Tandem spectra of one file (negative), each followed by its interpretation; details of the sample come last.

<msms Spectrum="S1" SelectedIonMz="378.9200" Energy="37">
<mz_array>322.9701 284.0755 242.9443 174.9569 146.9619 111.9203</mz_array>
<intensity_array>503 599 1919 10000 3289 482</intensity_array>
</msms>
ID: Likely inorganic or metal-containing ion. (p = 0.80). Retention time: 2073 s.

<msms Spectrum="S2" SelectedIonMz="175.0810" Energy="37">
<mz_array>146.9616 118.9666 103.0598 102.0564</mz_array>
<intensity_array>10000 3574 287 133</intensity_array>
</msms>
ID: The ion is C7H12NO4-. The selected precursor is its M+1 isotope peak. The spectrum may be mixed. Retention time: 2042 s.

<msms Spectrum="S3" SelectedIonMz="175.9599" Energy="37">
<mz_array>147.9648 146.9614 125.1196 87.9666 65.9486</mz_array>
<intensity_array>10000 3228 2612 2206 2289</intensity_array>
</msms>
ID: Likely inorganic or metal-containing ion. (p = 0.65). Retention time: 2036 s.

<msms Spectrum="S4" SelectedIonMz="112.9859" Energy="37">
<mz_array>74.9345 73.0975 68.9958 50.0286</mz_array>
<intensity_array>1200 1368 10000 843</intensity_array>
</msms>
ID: Tentatively Trifluoroacetic acid, O=C(O)C(F)(F)F (C2HF3O2, [M-H]-). Likely class: Carboxylic acids and derivatives. (p = 0.51). Retention time: 2077 s.
Chance of each structure for C2HF3O2 [M-H]-: Trifluoroacetic acid, O=C(O)C(F)(F)F 0.51; 2,2-difluoro-2-hydroxyacetyl fluoride, O=C(F)C(O)(F)F 0.10; 3,3,4-trifluorodioxetane, FC1OOC1(F)F 0.05; not listed 0.34
Assigned peaks: 68.9958: CF3- (loss of CO2)

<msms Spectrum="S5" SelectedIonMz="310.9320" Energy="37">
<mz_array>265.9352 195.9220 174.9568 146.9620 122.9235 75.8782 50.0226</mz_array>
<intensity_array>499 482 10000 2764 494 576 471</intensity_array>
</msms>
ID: Likely inorganic or metal-containing ion. (p = 0.65). Retention time: 2074 s.

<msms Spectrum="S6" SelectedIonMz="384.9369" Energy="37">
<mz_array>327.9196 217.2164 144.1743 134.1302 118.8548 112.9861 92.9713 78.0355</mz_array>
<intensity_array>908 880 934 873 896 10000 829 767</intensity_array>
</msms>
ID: Likely inorganic or metal-containing ion. (p = 0.65). Retention time: 2044 s.

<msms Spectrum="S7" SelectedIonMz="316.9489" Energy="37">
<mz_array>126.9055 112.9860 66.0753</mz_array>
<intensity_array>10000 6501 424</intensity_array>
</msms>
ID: Likely inorganic or metal-containing ion. A better scan would help confirm this. (p = 0.78) The spectrum may be mixed. Retention time: 2065 s.

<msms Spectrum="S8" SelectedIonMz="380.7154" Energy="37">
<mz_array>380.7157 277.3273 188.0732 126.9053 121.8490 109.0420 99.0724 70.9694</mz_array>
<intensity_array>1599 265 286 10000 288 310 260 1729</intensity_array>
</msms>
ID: Likely inorganic or metal-containing ion. (p = 0.65). Retention time: 2062 s.

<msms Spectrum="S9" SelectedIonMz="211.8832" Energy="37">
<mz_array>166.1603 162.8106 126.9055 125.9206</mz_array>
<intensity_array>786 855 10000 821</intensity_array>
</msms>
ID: Likely inorganic or metal-containing ion. (p = 0.65). Retention time: 2047 s.

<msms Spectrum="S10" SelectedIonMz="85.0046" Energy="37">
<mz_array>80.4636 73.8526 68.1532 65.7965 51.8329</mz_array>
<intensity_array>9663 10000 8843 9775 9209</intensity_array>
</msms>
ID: The ion is C2HN2O2-. A better scan would help confirm this. Some main peaks are unassigned, so the spectrum may be mixed. Retention time: 2046 s.

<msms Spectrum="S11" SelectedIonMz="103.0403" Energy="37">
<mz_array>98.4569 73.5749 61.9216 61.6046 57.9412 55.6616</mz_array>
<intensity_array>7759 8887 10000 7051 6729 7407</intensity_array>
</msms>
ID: The ion is C4H7O3-. A better scan would help confirm this. Some main peaks are unassigned, so the spectrum may be mixed. The spectrum may be mixed. Retention time: 2076 s.

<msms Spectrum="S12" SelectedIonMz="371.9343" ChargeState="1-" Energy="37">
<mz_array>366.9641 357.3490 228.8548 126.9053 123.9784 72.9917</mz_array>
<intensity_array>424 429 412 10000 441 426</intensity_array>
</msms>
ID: Likely inorganic or metal-containing ion. (p = 0.65). Retention time: 2033 s.

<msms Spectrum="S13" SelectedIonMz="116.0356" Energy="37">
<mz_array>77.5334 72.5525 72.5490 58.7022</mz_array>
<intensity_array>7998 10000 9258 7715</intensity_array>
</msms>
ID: Tentative composition C4H6NO3-. A better scan would help confirm this. Some main peaks are unassigned, so the spectrum may be mixed. Retention time: 2063 s.

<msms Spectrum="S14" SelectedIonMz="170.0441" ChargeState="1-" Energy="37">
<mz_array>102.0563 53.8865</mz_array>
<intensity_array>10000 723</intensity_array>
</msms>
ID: Tentative composition C5H9NNaO4-. This ion alone may not settle the call. (p = 0.90). Retention time: 2035 s.
Assigned peaks: 102.0563: C4H8NO2- (loss of CHNaO2)

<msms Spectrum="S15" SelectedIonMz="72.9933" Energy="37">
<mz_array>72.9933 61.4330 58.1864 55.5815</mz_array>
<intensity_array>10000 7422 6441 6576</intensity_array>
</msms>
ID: The ion is C2HO3-. Possibly formed in the source. Retention time: 2041 s.

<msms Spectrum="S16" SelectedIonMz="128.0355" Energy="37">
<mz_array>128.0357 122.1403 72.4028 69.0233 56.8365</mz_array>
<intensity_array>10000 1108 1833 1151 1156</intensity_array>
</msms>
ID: Tentative composition C5H6NO3-. A better scan would help confirm this. Retention time: 2037 s.

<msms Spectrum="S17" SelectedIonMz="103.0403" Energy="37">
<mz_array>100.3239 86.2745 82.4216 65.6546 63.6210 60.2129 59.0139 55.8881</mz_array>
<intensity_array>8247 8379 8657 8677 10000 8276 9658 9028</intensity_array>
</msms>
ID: The ion is C4H7O3-. A better scan would help confirm this. Some main peaks are unassigned, so the spectrum may be mixed. The spectrum may be mixed. Retention time: 2048 s.

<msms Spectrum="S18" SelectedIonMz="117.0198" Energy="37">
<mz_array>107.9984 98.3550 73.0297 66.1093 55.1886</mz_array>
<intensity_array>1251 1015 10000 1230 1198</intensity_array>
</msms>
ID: The ion is C4H5O4-. A better scan would help confirm this. (p = 0.98). Retention time: 2033 s.
Assigned peaks: 73.0297: C3H5O2- (loss of CO2)

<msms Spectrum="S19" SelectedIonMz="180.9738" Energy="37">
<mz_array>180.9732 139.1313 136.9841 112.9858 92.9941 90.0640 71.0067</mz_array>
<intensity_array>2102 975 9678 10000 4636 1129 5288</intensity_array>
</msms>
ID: Likely inorganic or metal-containing ion. (p = 0.80). Retention time: 2033 s.

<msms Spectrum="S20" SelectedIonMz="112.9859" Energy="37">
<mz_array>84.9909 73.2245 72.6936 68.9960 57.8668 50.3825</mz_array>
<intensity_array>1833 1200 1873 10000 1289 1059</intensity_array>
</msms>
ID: [M-H]- of C2HF3O2; a weak lead is Trifluoroacetic acid, O=C(O)C(F)(F)F or something close to it. (p = 0.52). Retention time: 2052 s.
Chance of each structure for C2HF3O2 [M-H]-: Trifluoroacetic acid, O=C(O)C(F)(F)F 0.48; not listed 0.52
Assigned peaks: 84.9909: CF3O- (loss of CO); 68.9960: CF3- (loss of CO2)

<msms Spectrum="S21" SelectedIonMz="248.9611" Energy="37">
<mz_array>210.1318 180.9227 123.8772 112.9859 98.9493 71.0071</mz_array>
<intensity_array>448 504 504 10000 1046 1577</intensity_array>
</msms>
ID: Likely inorganic or metal-containing ion. (p = 0.65). Retention time: 2058 s.

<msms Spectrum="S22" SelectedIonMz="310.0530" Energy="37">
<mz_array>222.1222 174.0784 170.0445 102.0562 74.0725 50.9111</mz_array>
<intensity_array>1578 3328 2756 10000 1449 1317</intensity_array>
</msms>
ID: No confident match or formula. Retention time: 2039 s.

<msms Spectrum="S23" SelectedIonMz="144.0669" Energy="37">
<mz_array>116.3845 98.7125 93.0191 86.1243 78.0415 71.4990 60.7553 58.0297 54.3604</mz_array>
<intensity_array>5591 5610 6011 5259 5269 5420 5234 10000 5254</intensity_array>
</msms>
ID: C6H10NO3-; most likely C6H11NO3 as [M-H]-. No structure assigned. Some main peaks are unassigned, so the spectrum may be mixed. Retention time: 2080 s.

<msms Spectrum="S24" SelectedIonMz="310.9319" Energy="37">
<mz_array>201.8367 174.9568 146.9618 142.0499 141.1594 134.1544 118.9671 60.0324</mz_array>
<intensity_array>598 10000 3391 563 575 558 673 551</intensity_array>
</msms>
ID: Likely inorganic or metal-containing ion. (p = 0.80). Retention time: 2049 s.

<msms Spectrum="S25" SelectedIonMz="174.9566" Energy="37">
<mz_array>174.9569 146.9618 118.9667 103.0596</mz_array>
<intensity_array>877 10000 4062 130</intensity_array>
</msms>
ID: Likely inorganic or metal-containing ion. (p = 0.80). Retention time: 2045 s.

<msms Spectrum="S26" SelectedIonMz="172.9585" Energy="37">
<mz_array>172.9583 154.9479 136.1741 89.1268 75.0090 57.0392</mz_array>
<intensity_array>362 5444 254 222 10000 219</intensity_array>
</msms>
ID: Mass differences fit H2O to 154.9479. The spectrum may be mixed. Retention time: 2060 s.

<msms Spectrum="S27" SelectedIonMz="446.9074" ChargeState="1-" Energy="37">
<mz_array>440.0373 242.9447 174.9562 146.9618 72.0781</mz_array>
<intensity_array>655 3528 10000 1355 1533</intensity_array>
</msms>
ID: Likely inorganic or metal-containing ion. A better scan would help confirm this. (p = 0.78). Retention time: 2043 s.

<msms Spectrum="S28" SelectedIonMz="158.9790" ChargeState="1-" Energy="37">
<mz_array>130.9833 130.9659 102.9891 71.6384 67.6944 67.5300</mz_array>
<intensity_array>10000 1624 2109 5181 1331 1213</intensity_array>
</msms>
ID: Reads as magnesium adduct ion (MgC3H3O6-). A better scan would help confirm this. (p = 0.84). Retention time: 2041 s.

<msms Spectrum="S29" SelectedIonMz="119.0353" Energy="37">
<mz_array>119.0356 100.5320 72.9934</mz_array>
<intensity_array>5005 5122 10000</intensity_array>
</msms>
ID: The ion is C4H7O4-. A better scan would help confirm this. (p = 0.98). Retention time: 2063 s.
Assigned peaks: 119.0356: precursor; 72.9934: C2HO3- (loss of C2H6O)

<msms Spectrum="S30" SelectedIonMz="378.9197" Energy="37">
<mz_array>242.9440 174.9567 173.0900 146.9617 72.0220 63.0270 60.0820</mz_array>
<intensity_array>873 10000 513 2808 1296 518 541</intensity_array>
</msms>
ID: Likely inorganic or metal-containing ion. (p = 0.80). Retention time: 2047 s.

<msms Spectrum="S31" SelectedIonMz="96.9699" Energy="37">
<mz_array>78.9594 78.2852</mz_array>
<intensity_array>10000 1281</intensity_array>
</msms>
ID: Tentative composition CH2ClO3-. A better scan would help confirm this. (p = 0.87). Retention time: 2034 s.
Chance of each structure for CH3ClO3 [M-H]-: chloromethanetriol, OC(O)(O)Cl 0.23; not listed 0.77
Assigned peaks: 78.9594: CClO2- (loss of H2O)

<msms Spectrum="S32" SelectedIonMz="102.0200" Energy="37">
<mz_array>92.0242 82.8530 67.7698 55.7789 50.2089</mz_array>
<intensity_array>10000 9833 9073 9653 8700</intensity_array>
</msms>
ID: The ion is C3H4NO3-. A better scan would help confirm this. Some main peaks are unassigned, so the spectrum may be mixed. The spectrum may be mixed. Retention time: 2078 s.

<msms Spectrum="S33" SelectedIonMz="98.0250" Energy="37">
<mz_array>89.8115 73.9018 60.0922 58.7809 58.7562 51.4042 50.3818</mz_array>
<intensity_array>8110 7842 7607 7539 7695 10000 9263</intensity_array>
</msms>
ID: Tentative composition C4H4NO2-. This ion alone may not settle the call. Some main peaks are unassigned, so the spectrum may be mixed. Retention time: 2077 s.

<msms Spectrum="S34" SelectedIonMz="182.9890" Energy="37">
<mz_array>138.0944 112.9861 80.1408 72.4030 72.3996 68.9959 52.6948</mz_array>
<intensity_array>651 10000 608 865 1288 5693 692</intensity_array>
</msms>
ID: The ion is C3HF6O2-. (p = 0.95). Retention time: 2069 s.
Assigned peaks: 112.9861: C2F3O2- (loss of CHF3); 68.9959: CF3- (loss of C2HF3O2)

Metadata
Sample origin: Mus musculus
MS platform: Thermo Q Exactive Plus Orbitrap
Material: primary hepatocytes
Treatment: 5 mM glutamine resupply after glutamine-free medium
Time: 60 min after glutamine
Genotype: wild type
Run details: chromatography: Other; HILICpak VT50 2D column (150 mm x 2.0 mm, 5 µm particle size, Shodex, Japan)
Study: GLS2KO vs WT mouse hepatocytes
Repository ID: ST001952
